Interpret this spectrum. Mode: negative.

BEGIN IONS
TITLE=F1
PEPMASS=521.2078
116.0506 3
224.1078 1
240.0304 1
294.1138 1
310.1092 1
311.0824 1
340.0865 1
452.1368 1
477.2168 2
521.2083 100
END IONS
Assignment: Best ion formula, uncertain: C32H29N2O5-. A better scan would help confirm this. Confidence 0.79.
Annotated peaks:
  m/z 116.0506 C8H6N-
  m/z 224.1078 C15H14NO-
  m/z 294.1138 C18H16NO3-
  m/z 310.1092 C18H16NO4-
  m/z 311.0824 C20H11N2O2-
  m/z 340.0865 C21H12N2O3-•
  m/z 452.1368 C27H20N2O5-•
  m/z 521.2083 C32H29N2O5- precursor
